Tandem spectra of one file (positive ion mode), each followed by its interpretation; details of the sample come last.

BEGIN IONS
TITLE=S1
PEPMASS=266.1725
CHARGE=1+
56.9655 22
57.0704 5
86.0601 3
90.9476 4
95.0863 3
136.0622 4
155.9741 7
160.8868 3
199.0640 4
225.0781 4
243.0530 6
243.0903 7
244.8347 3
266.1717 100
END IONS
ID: Small ions: 136.0622 C5H6N5+, 86.0601 C4H8NO+, 57.0704 C4H9+. Possible markers: 136.0622 (protonated adenine). RT 83.0 min.

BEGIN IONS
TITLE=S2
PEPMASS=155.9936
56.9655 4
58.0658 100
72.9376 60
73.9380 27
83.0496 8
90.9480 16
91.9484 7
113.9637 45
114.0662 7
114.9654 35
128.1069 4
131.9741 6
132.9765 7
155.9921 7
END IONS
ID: Likely inorganic or metal-containing ion. A better scan would help confirm this. RT 82.9 min.

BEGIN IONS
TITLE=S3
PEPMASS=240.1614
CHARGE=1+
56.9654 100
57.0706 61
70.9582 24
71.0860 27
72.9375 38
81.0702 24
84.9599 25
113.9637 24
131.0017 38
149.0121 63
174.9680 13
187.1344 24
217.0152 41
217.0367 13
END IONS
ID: Small ions: 81.0702 C6H9+, 71.0860 C5H11+. RT 83.9 min.

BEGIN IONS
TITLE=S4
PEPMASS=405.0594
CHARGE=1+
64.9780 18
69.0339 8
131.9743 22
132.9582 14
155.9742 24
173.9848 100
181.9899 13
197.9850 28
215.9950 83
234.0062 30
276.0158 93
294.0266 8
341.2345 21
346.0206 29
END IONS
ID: Small ions: 69.0339 C4H5O+. RT 83.3 min.

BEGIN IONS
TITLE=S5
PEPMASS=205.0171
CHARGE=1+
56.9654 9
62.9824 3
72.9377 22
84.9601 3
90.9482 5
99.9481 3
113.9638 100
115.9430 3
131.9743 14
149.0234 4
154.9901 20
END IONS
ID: Likely inorganic or metal-containing ion. RT 83.6 min.

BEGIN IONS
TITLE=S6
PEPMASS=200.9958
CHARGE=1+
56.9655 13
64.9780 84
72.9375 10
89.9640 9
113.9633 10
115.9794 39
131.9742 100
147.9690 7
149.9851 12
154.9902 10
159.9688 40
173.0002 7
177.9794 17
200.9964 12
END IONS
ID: Likely inorganic or metal-containing ion. RT 83.1 min.

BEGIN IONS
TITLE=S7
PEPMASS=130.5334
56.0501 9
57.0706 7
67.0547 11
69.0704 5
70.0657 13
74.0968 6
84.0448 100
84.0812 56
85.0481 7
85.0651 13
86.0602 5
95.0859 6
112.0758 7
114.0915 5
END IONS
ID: No annotation. RT 83.0 min.

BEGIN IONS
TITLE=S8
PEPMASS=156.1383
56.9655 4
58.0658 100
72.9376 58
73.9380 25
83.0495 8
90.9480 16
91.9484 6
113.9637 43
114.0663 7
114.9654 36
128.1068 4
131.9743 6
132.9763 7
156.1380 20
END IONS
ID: Likely Triacetonamine, CC1(C)CC(=O)CC(C)(C)N1 (C9H17NO, [M+H]+). Some main peaks are unassigned, so the spectrum may be mixed. RT 83.9 min.

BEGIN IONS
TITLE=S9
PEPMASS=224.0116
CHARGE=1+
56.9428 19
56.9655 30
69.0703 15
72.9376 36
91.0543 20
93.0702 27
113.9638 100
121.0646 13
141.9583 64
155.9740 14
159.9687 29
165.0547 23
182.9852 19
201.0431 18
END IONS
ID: Reads as iron adduct ion (FeC7H10N3O2+). RT 83.8 min.

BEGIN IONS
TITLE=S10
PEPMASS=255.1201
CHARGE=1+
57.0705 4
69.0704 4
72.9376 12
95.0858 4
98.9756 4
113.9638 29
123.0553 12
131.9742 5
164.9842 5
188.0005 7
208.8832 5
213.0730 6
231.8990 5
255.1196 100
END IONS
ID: Mass differences fit C3H6 to 213.0730. Small ions: 123.0553 C6H7N2O+, 95.0858 C7H11+, 69.0704 C5H9+. RT 83.5 min.

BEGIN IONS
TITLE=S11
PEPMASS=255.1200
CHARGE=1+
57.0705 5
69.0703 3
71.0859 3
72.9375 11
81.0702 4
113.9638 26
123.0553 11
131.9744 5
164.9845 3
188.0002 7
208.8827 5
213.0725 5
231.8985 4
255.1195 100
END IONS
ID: Mass differences fit C3H6 to 213.0725. Small ions: 123.0553 C6H7N2O+, 81.0702 C6H9+, 71.0859 C5H11+, 69.0703 C5H9+. RT 82.9 min.

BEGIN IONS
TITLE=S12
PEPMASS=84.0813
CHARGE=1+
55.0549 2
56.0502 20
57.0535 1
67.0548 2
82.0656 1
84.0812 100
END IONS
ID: Mass differences fit C2H4 to 56.0502. Small ions: 67.0548 C5H7+. RT 83.1 min.

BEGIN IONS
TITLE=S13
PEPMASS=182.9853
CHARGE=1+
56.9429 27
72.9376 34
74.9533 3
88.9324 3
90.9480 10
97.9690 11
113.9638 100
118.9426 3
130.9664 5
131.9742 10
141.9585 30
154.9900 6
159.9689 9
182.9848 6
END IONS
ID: Likely inorganic or metal-containing ion. RT 83.4 min.

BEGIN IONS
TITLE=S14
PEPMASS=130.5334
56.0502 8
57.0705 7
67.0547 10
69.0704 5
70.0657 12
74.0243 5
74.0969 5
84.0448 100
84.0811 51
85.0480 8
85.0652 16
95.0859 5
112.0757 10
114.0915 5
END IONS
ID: No confident match or formula. RT 83.7 min.

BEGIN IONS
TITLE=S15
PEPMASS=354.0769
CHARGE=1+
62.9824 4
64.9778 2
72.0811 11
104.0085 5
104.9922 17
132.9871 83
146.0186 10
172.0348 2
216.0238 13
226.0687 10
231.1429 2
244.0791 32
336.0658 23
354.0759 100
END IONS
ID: Mass differences fit H2O to 336.0658. Small ions: 72.0811 C4H10N+. RT 83.1 min.

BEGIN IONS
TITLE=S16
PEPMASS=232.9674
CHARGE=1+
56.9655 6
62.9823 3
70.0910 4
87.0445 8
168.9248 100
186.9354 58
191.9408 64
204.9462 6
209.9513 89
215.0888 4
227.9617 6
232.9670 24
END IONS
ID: Likely inorganic or metal-containing ion. RT 82.9 min.

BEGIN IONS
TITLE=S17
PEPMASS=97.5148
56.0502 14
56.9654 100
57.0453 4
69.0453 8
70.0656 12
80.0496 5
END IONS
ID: Unassigned. RT 83.4 min.

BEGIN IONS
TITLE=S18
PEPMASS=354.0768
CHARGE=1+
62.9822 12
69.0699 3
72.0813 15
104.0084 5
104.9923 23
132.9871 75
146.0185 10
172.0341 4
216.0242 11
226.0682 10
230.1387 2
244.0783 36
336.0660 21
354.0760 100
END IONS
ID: Mass differences fit H2O to 336.0660. Small ions: 72.0813 C4H10N+. RT 83.9 min.

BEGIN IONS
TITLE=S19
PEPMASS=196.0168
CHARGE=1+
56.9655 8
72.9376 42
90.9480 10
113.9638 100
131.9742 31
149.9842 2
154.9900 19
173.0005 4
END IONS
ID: Likely inorganic or metal-containing ion. RT 83.0 min.

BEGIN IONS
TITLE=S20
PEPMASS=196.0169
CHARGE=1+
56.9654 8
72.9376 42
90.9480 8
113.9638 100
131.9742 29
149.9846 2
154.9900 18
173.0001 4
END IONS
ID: Likely inorganic or metal-containing ion. RT 83.5 min.

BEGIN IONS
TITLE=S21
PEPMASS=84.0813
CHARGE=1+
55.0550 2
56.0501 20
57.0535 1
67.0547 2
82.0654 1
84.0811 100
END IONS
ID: Mass differences fit C2H4 to 56.0501. Small ions: 67.0547 C5H7+. RT 83.9 min.

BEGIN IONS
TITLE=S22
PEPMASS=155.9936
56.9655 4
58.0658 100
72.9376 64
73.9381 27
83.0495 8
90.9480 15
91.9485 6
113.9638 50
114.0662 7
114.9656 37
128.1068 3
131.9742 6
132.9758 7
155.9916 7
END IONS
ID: Likely inorganic or metal-containing ion. RT 83.5 min.

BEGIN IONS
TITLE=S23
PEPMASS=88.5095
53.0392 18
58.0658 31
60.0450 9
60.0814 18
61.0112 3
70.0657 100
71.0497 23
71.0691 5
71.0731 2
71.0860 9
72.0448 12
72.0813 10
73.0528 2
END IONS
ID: Not annotated. RT 83.3 min.

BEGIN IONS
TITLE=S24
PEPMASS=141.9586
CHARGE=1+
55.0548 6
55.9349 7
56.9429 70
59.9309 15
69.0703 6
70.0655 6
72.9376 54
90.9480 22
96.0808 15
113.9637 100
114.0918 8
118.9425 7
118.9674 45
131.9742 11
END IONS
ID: Likely inorganic or metal-containing ion. RT 83.5 min.

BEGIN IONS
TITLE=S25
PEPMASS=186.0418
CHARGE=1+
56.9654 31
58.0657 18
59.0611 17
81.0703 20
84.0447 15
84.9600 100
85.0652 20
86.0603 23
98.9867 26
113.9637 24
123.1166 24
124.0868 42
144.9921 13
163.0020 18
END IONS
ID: Small ions: 84.0447 C4H6NO+, 81.0703 C6H9+. RT 83.4 min.

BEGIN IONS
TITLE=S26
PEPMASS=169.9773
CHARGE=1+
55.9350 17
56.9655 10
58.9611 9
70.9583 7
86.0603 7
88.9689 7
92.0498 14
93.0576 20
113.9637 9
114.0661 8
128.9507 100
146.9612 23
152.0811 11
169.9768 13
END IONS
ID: Likely inorganic or metal-containing ion. RT 83.9 min.

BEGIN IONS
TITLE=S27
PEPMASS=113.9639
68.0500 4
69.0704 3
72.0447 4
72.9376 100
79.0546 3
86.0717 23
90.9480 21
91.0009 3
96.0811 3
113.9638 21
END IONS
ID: Reads as iron adduct ion (FeC2H4NO+). RT 83.4 min.

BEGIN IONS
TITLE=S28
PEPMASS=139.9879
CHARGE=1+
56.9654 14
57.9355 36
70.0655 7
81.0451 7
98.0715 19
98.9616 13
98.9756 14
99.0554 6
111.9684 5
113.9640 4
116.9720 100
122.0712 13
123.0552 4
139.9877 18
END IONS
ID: Unassigned. RT 83.9 min.

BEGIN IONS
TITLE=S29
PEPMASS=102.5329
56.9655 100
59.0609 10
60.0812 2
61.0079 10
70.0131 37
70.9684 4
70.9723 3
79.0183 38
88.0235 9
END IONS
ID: No confident match or formula. RT 83.6 min.

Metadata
Acquired on: Q Exactive Plus
Study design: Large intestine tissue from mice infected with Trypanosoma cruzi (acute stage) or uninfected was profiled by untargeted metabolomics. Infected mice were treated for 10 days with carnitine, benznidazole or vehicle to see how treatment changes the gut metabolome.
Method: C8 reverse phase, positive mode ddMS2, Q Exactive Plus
Run type: blank
Title: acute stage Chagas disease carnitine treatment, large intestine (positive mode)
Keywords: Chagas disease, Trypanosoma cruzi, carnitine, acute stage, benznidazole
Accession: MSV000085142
